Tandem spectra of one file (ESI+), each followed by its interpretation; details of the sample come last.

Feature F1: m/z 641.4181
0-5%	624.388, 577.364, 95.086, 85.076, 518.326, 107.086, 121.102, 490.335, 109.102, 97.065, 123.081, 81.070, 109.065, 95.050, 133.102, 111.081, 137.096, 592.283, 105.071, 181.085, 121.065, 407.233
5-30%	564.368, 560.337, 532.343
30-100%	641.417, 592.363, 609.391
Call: Mass differences fit CH4O to 609.391. Low-mass fragments fit 95.086 C7H11+, 85.076 C4H9N2+. Tentative formulas, best first: C37H57N2O7+ 0.28. RT = 9.3 min

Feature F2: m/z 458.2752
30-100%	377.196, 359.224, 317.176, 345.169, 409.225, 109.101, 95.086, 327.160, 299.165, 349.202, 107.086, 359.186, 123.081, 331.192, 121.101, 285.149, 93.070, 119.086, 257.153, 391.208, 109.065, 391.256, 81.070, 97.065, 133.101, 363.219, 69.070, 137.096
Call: Best ion formula, uncertain: C23H40NO8+. RT = 9.2 min.
Peak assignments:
377.196 C21H29O6+ (loss of C2H11NO2)
359.186 C21H27O5+ (loss of C2H13NO3)
349.202 C20H29O5+
345.169 C20H25O5+
331.192 C20H27O4+
327.160 C20H23O4+
137.096 C9H13O+
133.101 C10H13+
121.101 C9H13+
119.086 C9H11+
109.101 C8H13+
109.065 C7H9O+
107.086 C8H11+
97.065 C6H9O+
95.086 C7H11+
93.070 C7H9+
81.070 C6H9+
69.070 C5H9+

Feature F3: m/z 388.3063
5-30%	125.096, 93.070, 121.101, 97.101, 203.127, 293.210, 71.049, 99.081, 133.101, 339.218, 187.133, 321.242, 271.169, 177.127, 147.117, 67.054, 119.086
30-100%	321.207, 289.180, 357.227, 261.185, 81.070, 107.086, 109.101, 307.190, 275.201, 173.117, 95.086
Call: Ion C21H42NO5+, likely [M+NH4]+ of C21H38O5; structure open. This scan alone may not settle the call. RT = 9.6 min.
Peak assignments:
321.242 C20H33O3+ (loss of CH9NO2)
293.210 C18H29O3+ (loss of C3H13NO2)
275.201 C18H27O2+
203.127 C10H19O4+
187.133 C10H19O3+
177.127 C12H17O+
173.117 C9H17O3+
147.117 C11H15+
133.101 C10H13+
125.096 C8H13O+
121.101 C9H13+
119.086 C9H11+
109.101 C8H13+
107.086 C8H11+
99.081 C6H11O+
97.101 C7H13+
95.086 C7H11+
93.070 C7H9+
81.070 C6H9+
71.049 C4H7O+
67.054 C5H7+

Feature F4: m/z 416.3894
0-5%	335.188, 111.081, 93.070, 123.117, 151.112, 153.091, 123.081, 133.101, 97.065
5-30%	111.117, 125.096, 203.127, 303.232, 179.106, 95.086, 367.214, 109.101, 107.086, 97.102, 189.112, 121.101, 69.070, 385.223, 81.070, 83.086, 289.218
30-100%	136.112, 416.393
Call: Low-mass fragments fit 136.112 C9H14N+, 125.096 C8H13O+, 121.101 C9H13+, 111.117 C8H15+, 109.101 C8H13+, 107.086 C8H11+, 97.102 C7H13+, 95.086 C7H11+, 83.086 C6H11+, 81.070 C6H9+, 69.070 C5H9+. Tentative formulas, best first: C28H50NO+ 0.41. RT = 9.3 min

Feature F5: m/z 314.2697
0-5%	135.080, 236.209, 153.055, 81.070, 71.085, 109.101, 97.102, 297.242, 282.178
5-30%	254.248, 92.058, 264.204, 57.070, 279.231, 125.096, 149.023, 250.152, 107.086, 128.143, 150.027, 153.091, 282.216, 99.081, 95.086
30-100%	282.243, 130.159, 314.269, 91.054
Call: Ion C18H36NO3+, likely [M+H]+ of C18H35NO3; structure open. RT = 9.7 min.
Peak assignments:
314.269 C18H36NO3+ (precursor)
282.243 C17H32NO2+ (loss of CH4O)
279.231 C18H31O2+ (loss of H2O + NH3)
254.248 C16H32NO+ (loss of C2H4O2)
153.091 C9H13O2+
135.080 C9H11O+
130.159 C8H20N+
128.143 C8H18N+
125.096 C8H13O+
109.101 C8H13+
107.086 C8H11+
99.081 C6H11O+
97.102 C7H13+
95.086 C7H11+
91.054 C7H7+
81.070 C6H9+
71.085 C5H11+
57.070 C4H9+

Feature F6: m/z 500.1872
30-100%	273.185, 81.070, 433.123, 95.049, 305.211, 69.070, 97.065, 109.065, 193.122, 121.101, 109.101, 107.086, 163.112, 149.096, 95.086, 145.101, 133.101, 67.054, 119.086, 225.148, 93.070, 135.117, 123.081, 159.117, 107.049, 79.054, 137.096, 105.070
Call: Tentative formulas, best first: C33H26NO4+ 0.53; C21H30N3O11+ 0.12. Under C33H26NO4+: fragment formulas: 433.123 C32H17O2+, 163.112 C11H15O+, 159.117 C12H15+, 149.096 C10H13O+, 145.101 C11H13+, 137.096 C9H13O+, 133.101 C10H13+, 121.101 C9H13+, 119.086 C9H11+, 109.101 C8H13+, 109.065 C7H9O+, 107.086 C8H11+, 107.049 C7H7O+, 105.070 C8H9+, 97.065 C6H9O+, 95.086 C7H11+, 95.049 C6H7O+, 93.070 C7H9+, 81.070 C6H9+, 79.054 C6H7+, 69.070 C5H9+, 67.054 C5H7+. RT = 9.8 min

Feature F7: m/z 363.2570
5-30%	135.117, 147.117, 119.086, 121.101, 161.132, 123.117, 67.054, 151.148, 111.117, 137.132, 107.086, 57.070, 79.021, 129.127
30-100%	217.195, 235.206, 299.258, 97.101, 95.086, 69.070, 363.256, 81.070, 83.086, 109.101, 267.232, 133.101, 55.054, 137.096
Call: Low-mass fragments fit 161.132 C12H17+, 151.148 C11H19+, 147.117 C11H15+, 137.132 C10H17+, 135.117 C10H15+, 133.101 C10H13+, 129.127 C8H17O+, 123.117 C9H15+, 121.101 C9H13+, 119.086 C9H11+, 111.117 C8H15+, 109.101 C8H13+, 107.086 C8H11+, 97.101 C7H13+, 95.086 C7H11+, 83.086 C6H11+, 81.070 C6H9+, 69.070 C5H9+, 67.054 C5H7+, 57.070 C4H9+, 55.054 C4H7+. Tentative formulas, best first: C19H39O4S+ 0.48. RT = 9.6 min

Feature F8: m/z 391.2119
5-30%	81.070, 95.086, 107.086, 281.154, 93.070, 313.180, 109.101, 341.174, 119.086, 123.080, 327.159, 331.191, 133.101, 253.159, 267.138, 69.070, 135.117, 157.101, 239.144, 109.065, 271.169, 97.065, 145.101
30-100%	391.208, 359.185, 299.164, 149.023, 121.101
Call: Mass differences fit CH4O to 359.185, C2H4O2 to 331.191. Tentative formulas, best first: C22H31O6+ 0.86. Under C22H31O6+: fragment formulas: 359.185 C21H27O5+, 341.174 C21H25O4+, 331.191 C20H27O4+, 327.159 C20H23O4+, 313.180 C20H25O3+, 299.164 C19H23O3+, 281.154 C19H21O2+, 271.169 C18H23O2+, 253.159 C18H21O+, 239.144 C17H19O+, 157.101 C12H13+, 149.023 C8H5O3+, 145.101 C11H13+, 135.117 C10H15+, 133.101 C10H13+, 121.101 C9H13+, 119.086 C9H11+, 109.101 C8H13+, 109.065 C7H9O+, 107.086 C8H11+, 97.065 C6H9O+, 95.086 C7H11+, 93.070 C7H9+, 81.070 C6H9+, 69.070 C5H9+. RT = 9.2 min

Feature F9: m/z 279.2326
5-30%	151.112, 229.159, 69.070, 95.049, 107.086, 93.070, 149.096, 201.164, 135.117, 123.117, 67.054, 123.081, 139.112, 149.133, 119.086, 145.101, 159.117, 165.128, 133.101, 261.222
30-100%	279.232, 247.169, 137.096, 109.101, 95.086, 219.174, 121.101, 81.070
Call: Ion formula C18H31O2+; adduct and structure open. RT = 9.4 min.
Peak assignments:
279.232 C18H31O2+ (precursor)
261.222 C18H29O+ (loss of H2O)
219.174 C15H23O+ (loss of C3H8O)
201.164 C15H21+ (loss of C3H10O2)
165.128 C11H17O+
151.112 C10H15O+
149.133 C11H17+
149.096 C10H13O+
145.101 C11H13+
139.112 C9H15O+
137.096 C9H13O+
135.117 C10H15+
133.101 C10H13+
123.117 C9H15+
121.101 C9H13+
119.086 C9H11+
109.101 C8H13+
107.086 C8H11+
95.086 C7H11+
95.049 C6H7O+
93.070 C7H9+
81.070 C6H9+
69.070 C5H9+
67.054 C5H7+

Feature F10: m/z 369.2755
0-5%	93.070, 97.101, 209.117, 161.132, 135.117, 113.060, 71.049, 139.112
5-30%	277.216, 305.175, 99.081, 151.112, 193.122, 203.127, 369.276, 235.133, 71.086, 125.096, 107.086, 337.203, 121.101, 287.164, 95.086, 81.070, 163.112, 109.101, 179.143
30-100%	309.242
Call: Low-mass fragments fit 163.112 C11H15O+, 151.112 C10H15O+, 125.096 C8H13O+, 121.101 C9H13+, 109.101 C8H13+, 107.086 C8H11+, 99.081 C6H11O+, 95.086 C7H11+, 81.070 C6H9+, 71.086 C5H11+. RT = 9.1 min

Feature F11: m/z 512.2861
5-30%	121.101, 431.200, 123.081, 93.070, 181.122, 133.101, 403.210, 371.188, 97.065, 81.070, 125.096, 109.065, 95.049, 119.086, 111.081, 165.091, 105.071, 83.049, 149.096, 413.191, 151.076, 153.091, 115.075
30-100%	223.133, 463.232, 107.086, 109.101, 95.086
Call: Best ion formula, uncertain: C26H42NO9+. RT = 9.3 min.
Peak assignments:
463.232 C25H35O8+ (loss of CH7NO)
403.210 C23H31O6+
223.133 C13H19O3+
181.122 C11H17O2+
165.091 C10H13O2+
153.091 C9H13O2+
151.076 C9H11O2+
149.096 C10H13O+
133.101 C10H13+
125.096 C8H13O+
121.101 C9H13+
119.086 C9H11+
115.075 C6H11O2+
111.081 C7H11O+
109.101 C8H13+
109.065 C7H9O+
107.086 C8H11+
105.071 C8H9+
97.065 C6H9O+
95.086 C7H11+
95.049 C6H7O+
93.070 C7H9+
83.049 C5H7O+
81.070 C6H9+

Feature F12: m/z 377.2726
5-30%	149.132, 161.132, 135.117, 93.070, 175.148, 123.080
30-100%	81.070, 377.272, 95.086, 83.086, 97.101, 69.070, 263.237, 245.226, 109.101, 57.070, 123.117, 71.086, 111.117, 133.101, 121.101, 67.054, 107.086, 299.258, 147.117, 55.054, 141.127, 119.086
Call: Tentative formulas, best first: C20H41O4S+ 0.90. Top candidate: [M+H]+ of C20H40O4S. Under C20H41O4S+: main product ions: 299.258 C18H35O3+, 263.237 C18H31O+, 245.226 C18H29+, 175.148 C13H19+, 161.132 C12H17+, 149.132 C11H17+, 147.117 C11H15+, 141.127 C9H17O+, 135.117 C10H15+, 133.101 C10H13+, 123.117 C9H15+, 121.101 C9H13+, 119.086 C9H11+, 111.117 C8H15+, 109.101 C8H13+, 107.086 C8H11+, 97.101 C7H13+, 95.086 C7H11+, 93.070 C7H9+, 83.086 C6H11+, 81.070 C6H9+, 71.086 C5H11+, 69.070 C5H9+, 67.054 C5H7+, 57.070 C4H9+, 55.054 C4H7+. RT = 9.6 min

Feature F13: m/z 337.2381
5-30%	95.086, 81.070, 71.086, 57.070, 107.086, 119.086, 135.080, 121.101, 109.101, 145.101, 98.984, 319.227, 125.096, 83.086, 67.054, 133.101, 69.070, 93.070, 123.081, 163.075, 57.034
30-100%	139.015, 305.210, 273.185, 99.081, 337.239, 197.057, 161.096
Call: Ion C20H33O4+, likely [M+H]+ of C20H32O4; structure open. RT = 9.8 min.
Peak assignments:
337.239 C20H33O4+ (precursor)
319.227 C20H31O3+ (loss of H2O)
305.210 C19H29O3+ (loss of CH4O)
273.185 C18H25O2+ (loss of C2H8O2)
163.075 C10H11O2+
161.096 C11H13O+
145.101 C11H13+
135.080 C9H11O+
133.101 C10H13+
125.096 C8H13O+
121.101 C9H13+
119.086 C9H11+
109.101 C8H13+
107.086 C8H11+
99.081 C6H11O+
95.086 C7H11+
93.070 C7H9+
83.086 C6H11+
81.070 C6H9+
71.086 C5H11+
69.070 C5H9+
67.054 C5H7+
57.070 C4H9+
57.034 C3H5O+

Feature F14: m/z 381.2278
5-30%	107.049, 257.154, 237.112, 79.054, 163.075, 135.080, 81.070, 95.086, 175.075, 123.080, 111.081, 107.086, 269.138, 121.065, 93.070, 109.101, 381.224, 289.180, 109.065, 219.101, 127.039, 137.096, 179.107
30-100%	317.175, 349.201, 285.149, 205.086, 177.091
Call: Best ion formula, uncertain: C21H33O6+. RT = 9.3 min.
Peak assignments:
381.224 C21H33O6+ (precursor)
349.201 C20H29O5+ (loss of CH4O)
317.175 C19H25O4+ (loss of C2H8O2)
289.180 C18H25O3+ (loss of C3H8O3)
285.149 C18H21O3+ (loss of C3H12O3)
269.138 C14H21O5+
237.112 C13H17O4+
219.101 C13H15O3+
205.086 C12H13O3+
179.107 C11H15O2+
177.091 C11H13O2+
175.075 C11H11O2+
163.075 C10H11O2+
137.096 C9H13O+
135.080 C9H11O+
127.039 C6H7O3+
121.065 C8H9O+
111.081 C7H11O+
109.101 C8H13+
109.065 C7H9O+
107.086 C8H11+
107.049 C7H7O+
95.086 C7H11+
93.070 C7H9+
81.070 C6H9+
79.054 C6H7+

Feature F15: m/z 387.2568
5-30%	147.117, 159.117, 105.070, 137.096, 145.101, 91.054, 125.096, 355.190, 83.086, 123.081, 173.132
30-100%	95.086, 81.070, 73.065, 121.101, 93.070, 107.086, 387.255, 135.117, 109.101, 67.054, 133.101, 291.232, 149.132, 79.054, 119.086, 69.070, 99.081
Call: Tentative formulas, best first: C21H39O4S+ 0.51. Top candidate: [M+H]+ of C21H38O4S. Under C21H39O4S+: peaks explained: 291.232 C19H31O2+, 173.132 C13H17+, 159.117 C12H15+, 149.132 C11H17+, 147.117 C11H15+, 145.101 C11H13+, 137.096 C9H13O+, 135.117 C10H15+, 133.101 C10H13+, 125.096 C8H13O+, 121.101 C9H13+, 119.086 C9H11+, 109.101 C8H13+, 107.086 C8H11+, 105.070 C8H9+, 99.081 C6H11O+, 95.086 C7H11+, 93.070 C7H9+, 91.054 C7H7+, 83.086 C6H11+, 81.070 C6H9+, 79.054 C6H7+, 73.065 C4H9O+, 69.070 C5H9+, 67.054 C5H7+. RT = 9.7 min

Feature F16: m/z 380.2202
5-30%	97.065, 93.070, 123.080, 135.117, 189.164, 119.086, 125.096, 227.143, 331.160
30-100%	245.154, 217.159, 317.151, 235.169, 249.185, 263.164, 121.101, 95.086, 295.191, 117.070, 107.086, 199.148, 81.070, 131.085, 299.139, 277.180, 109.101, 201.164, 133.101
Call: Low-mass fragments fit 135.117 C10H15+, 133.101 C10H13+, 131.085 C10H11+, 125.096 C8H13O+, 121.101 C9H13+, 119.086 C9H11+, 117.070 C9H9+, 109.101 C8H13+, 107.086 C8H11+, 97.065 C6H9O+, 95.086 C7H11+, 93.070 C7H9+, 81.070 C6H9+. Tentative formulas, best first: C17H35NO6P+ 0.14. RT = 9.7 min

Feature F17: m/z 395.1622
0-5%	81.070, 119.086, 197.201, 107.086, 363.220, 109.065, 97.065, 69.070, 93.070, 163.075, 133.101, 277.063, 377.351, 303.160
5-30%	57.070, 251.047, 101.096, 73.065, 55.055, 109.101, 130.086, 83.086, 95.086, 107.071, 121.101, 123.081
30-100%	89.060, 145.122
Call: Ion C20H28O6P+, likely [M+H]+ of C20H27O6P; structure open. This scan alone may not settle the call. RT = 9.4 min.
Candidates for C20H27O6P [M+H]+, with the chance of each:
CCCCOCCOCCOP(=O)(Oc1ccccc1)Oc1ccccc1 (in silico) 16%
not listed 84%
Peak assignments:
251.047 C12H12O4P+
145.122 C8H17O2+
121.101 C9H13+
119.086 C9H11+
109.101 C8H13+
107.086 C8H11+
107.071 C4H11O3+
101.096 C6H13O+
95.086 C7H11+
89.060 C4H9O2+
83.086 C6H11+
81.070 C6H9+
73.065 C4H9O+
57.070 C4H9+
55.055 C4H7+

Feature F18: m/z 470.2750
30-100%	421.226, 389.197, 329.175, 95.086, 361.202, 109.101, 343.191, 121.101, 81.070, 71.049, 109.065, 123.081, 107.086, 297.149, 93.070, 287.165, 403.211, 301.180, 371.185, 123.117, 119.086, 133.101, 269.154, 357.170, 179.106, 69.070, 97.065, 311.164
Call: Best ion formula, uncertain: C22H41NNaO8+. This ion alone may not settle the call. RT = 9.2 min.
Peak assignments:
361.202 C21H29O5+
343.191 C21H27O4+
329.175 C20H25O4+
301.180 C19H25O3+
179.106 C11H15O2+
133.101 C10H13+
123.117 C9H15+
121.101 C9H13+
119.086 C9H11+
109.101 C8H13+
109.065 C7H9O+
107.086 C8H11+
97.065 C6H9O+
95.086 C7H11+
93.070 C7H9+
81.070 C6H9+
71.049 C4H7O+
69.070 C5H9+

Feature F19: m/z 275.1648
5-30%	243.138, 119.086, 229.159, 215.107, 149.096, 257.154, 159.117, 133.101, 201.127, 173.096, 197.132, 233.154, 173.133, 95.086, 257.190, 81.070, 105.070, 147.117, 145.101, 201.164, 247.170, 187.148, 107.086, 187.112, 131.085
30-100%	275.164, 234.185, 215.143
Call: Ion formula C17H23O3+; adduct and structure open. RT = 9.0 min.
Peak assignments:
275.164 C17H23O3+ (precursor)
257.154 C17H21O2+ (loss of H2O)
247.170 C16H23O2+ (loss of CO)
243.138 C16H19O2+ (loss of CH4O)
233.154 C15H21O2+ (loss of C2H2O)
229.159 C16H21O+ (loss of CH2O2)
215.143 C15H19O+ (loss of C2H4O2)
215.107 C14H15O2+ (loss of C3H8O)
201.164 C15H21+ (loss of C2H2O3)
201.127 C14H17O+ (loss of C3H6O2)
197.132 C15H17+ (loss of C2H6O3)
187.148 C14H19+ (loss of C3H4O3)
187.112 C13H15O+ (loss of C4H8O2)
173.133 C13H17+
173.096 C12H13O+
159.117 C12H15+
149.096 C10H13O+
147.117 C11H15+
145.101 C11H13+
133.101 C10H13+
131.085 C10H11+
119.086 C9H11+
107.086 C8H11+
105.070 C8H9+
95.086 C7H11+
81.070 C6H9+

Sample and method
Listed for the study as a whole: environmental samples, Synechococcus
Acquired on: Q Exactive
Material: marine DOM extract with 45 ug/mL algae extract added
Method: positive mode, Q Exactive, MS2 DDA
Data set: DOM LCMS Interlab Ring Trial - Lab 2
Keywords: Interlab DOM LCMS ring trial
